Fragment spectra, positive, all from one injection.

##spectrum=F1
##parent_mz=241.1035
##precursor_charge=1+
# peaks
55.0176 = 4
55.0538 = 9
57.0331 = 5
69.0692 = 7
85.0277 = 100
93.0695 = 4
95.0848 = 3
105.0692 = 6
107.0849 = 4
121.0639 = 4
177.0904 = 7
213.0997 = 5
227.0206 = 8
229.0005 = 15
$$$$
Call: Ion formula probably C10H18NaO5+. This ion alone may not settle the call. Estimated probability 0.64. RT 12.2 min.
Peak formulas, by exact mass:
  105.0692: C8H9+
  85.0277: C4H5O2+
  69.0692: C5H9+
  57.0331: C3H5O+
  55.0538: C4H7+
  55.0176: C3H3O+

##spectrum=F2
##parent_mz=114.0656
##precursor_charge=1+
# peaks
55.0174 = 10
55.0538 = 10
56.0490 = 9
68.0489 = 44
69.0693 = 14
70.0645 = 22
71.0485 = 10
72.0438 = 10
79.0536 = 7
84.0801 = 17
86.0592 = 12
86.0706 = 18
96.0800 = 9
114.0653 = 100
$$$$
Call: Likely formula C4H7N3O ([M+H]+, ion C4H8N3O+). RT 12.1 min.

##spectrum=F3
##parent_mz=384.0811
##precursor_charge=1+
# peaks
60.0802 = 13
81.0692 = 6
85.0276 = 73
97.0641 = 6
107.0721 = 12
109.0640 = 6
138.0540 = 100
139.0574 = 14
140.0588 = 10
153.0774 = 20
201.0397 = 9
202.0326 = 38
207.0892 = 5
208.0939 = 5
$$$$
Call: Likely Pantoprazole, COc1ccnc(CS(=O)c2nc3cc(OC(F)F)ccc3[nH]2)c1OC or a close isomer (C16H15F2N3O4S, [M+H]+). Likely class: Benzimidazoles. Estimated probability 0.77. RT 12.3 min.
Structure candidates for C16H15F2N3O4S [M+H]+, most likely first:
  Pantoprazole, COc1ccnc(CS(=O)c2nc3cc(OC(F)F)ccc3[nH]2)c1OC, p=44%
  COc1ccnc(CS(=O)c2nc3ccc(C(O)(F)F)cc3[nH]2)c1OC, p=3%
  none of these, p=53%
Peak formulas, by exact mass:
  207.0892: C14H11N2+
  138.0540: C7H8NO2+
  109.0640: C7H9O+
  107.0721: C7H9N+•
  97.0641: C6H9O+
  85.0276: C4H5O2+
  81.0692: C6H9+
  60.0802: C3H10N+

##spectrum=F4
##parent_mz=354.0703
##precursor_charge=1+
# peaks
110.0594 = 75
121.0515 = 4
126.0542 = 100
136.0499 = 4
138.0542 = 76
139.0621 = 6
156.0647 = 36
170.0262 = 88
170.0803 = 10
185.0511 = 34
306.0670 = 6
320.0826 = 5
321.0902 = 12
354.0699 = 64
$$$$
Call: Likely 4'-O-Demethyl pantoprazole sulfide, COc1c(CSc2nc3ccc(OC(F)F)cc3[nH]2)[nH]ccc1=O (C15H13F2N3O3S, [M+H]+). Likely class: Benzimidazoles. Estimated probability 0.71. RT 12.2 min.
Structure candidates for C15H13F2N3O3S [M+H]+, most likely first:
  4'-O-Demethyl pantoprazole sulfide, COc1c(CSc2nc3ccc(OC(F)F)cc3[nH]2)[nH]ccc1=O, p=71%
  none of these, p=29%
Peak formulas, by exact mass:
  354.0699: C15H14F2N3O3S+ precursor
  321.0902: C15H13F2N3O3+•
  320.0826: C15H12F2N3O3+ (H2S lost)
  306.0670: C14H10F2N3O3+ (CH4S lost)
  185.0511: C8H7F2N2O+ from *c1nc2ccc(OC(F)F)cc2[nH]1

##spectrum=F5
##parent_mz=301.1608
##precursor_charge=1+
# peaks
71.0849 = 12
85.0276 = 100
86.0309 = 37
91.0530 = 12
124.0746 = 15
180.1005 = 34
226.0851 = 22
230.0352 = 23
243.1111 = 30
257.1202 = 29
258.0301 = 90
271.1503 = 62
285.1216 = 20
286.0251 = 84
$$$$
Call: Mass differences fit CH2O to 271.1503. Low-mass fragments fit 124.0746 C7H10NO+, 91.0530 C7H7+, 85.0276 C4H5O2+, 71.0849 C5H11+. RT 12.2 min.

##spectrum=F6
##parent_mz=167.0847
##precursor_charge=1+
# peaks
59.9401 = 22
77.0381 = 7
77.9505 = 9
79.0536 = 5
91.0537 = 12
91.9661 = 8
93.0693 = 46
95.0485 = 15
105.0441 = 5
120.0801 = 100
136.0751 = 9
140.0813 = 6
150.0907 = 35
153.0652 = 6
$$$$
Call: No annotation. RT 12.2 min.

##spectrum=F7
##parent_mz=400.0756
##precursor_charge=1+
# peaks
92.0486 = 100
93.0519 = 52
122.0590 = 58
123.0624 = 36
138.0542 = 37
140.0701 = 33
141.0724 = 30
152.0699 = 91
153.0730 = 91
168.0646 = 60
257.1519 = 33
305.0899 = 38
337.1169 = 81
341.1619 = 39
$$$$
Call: [M+H]+ of C16H15F2N3O5S; best candidate, uncertain: COc1ccnc(CS(=O)(=O)c2nc3ccc(OC(F)F)cc3[nH]2)c1OC. Likely class: Benzimidazoles. Estimated probability 0.69. RT 12.3 min.
Structure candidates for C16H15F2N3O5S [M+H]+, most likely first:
  COc1ccnc(CS(=O)(=O)c2nc3ccc(OC(F)F)cc3[nH]2)c1OC, p=69%
  COc1ccnc(CS(=O)(=O)c2nc3ccccc3n2OC(F)F)c1OC, p=4%
  none of these, p=27%
Peak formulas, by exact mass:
  305.0899: C15H14FN2O4+ (CH2FNOS lost)
  141.0724: C8H13S+
  122.0590: C7H8NO+
  92.0486: C6H6N+

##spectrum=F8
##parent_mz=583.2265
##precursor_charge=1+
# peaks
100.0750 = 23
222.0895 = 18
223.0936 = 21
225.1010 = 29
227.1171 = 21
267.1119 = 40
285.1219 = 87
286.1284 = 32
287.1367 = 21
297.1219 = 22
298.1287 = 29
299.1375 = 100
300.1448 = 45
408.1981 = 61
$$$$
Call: Likely COc1ccccc1OCCNCC(COc1cccc2[nH]c3ccccc3c12)OC1OC(C(=O)O)C(O)C(O)C1O or a close isomer (C30H34N2O10, [M+H]+). A better scan would help confirm this. Estimated probability 0.78. RT 12.2 min.
Structure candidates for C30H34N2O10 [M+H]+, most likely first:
  COc1ccccc1OCCNCC(COc1cccc2[nH]c3ccccc3c12)OC1OC(C(=O)O)C(O)C(O)C1O, p=42%
  COc1ccccc1OCCNCC(O)COc1cccc2c1c1ccccc1n2C1OC(C(=O)O)C(O)C(O)C1O (in silico), p=4%
  COc1ccccc1OCCN(CC(O)COc1cccc2[nH]c3ccccc3c12)C1OC(C(=O)O)C(O)C(O)C1O, p=3%
  none of these, p=51%
Peak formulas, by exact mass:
  408.1981: C21H30NO7+
  300.1448: C17H20N2O3+•
  299.1375: C17H19N2O3+
  298.1287: C17H18N2O3+•
  297.1219: C17H17N2O3+
  287.1367: C16H19N2O3+
  286.1284: C16H18N2O3+•
  285.1219: C16H17N2O3+
  227.1171: C14H15N2O+
  225.1010: C14H13N2O+
  222.0895: C15H12NO+
  100.0750: C5H10NO+

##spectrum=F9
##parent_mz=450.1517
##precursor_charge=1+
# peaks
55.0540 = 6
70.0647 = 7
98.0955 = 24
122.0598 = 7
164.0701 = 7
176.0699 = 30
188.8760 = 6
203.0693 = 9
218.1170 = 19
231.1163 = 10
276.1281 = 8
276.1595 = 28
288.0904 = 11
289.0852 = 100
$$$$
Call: Low-mass fragments fit 98.0955 C6H12N+, 70.0647 C4H8N+, 55.0540 C4H7+. RT 12.3 min.

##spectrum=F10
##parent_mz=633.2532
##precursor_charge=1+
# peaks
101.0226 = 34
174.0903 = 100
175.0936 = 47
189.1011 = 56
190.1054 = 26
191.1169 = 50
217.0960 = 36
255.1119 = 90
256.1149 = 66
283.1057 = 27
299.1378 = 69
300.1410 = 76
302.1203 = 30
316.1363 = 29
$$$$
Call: Ion formula probably C33H37N4O9+. This spectrum alone may not be enough to confirm it. Estimated probability 0.70. RT 12.3 min.
Peak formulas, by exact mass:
  316.1363: C14H22NO7+
  302.1203: C13H20NO7+
  300.1410: C14H22NO6+
  299.1378: C17H19N2O3+
  283.1057: C16H15N2O3+
  256.1149: C10H16N4O4+•
  217.0960: C12H13N2O2+
  191.1169: C11H15N2O+
  189.1011: C11H13N2O+
  174.0903: C11H12NO+
  101.0226: C4H5O3+

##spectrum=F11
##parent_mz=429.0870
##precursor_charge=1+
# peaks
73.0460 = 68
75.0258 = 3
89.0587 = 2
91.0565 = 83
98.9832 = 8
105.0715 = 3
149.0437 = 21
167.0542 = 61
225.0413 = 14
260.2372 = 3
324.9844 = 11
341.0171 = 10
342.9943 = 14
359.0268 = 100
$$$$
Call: Reads as siloxane background ion. Estimated probability 0.95. RT 12.2 min.

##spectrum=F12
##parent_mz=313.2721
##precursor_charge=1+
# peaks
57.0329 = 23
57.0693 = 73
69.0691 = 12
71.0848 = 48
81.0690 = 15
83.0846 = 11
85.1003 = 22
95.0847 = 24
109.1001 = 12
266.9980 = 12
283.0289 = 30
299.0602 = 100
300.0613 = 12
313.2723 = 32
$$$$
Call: Low-mass fragments fit 109.1001 C8H13+, 95.0847 C7H11+, 85.1003 C6H13+, 83.0846 C6H11+, 81.0690 C6H9+, 71.0848 C5H11+, 69.0691 C5H9+, 57.0693 C4H9+, 57.0329 C3H5O+. RT 12.1 min.

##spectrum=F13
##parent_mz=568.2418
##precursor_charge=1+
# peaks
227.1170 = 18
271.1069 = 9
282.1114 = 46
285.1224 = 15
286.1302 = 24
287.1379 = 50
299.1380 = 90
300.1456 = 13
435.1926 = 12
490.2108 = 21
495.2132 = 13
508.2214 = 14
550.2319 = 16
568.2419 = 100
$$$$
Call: Likely formula C33H33N3O6 ([M+H]+, ion C33H34N3O6+). RT 12.3 min.

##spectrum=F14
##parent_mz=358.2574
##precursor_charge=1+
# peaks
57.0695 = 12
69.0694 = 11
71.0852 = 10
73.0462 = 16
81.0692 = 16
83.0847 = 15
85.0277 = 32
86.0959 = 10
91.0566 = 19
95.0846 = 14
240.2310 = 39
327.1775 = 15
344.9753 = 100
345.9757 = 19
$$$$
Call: Ion formula C19H36NO5+; adduct and structure open. A better scan would help confirm this. Some main peaks are unassigned, so the spectrum may be mixed. RT 12.3 min.

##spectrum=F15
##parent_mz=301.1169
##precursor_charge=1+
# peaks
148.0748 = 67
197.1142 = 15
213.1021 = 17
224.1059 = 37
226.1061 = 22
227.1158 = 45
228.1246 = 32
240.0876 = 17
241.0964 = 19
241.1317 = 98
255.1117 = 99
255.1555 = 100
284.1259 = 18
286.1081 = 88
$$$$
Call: Ion formula probably C16H17N2O4+. Estimated probability 0.53. RT 12.3 min.
Peak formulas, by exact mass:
  255.1117: C15H15N2O2+ (CH2O2 lost)
  240.0876: C14H12N2O2+•
  228.1246: C14H16N2O+•
  227.1158: C14H15N2O+ (C2H2O3 lost)
  224.1059: C15H14NO+ (CH3NO3 lost)
  148.0748: C9H10NO+

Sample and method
Sample origin: Homo sapiens
Instrument: Orbitrap Fusion Lumos
Sample: group: suite 1 material B; method: C18 HSS T3, positive mode; material: plasma (NIST RM 8231 suite); extract: cold ethanol protein precipitation
Data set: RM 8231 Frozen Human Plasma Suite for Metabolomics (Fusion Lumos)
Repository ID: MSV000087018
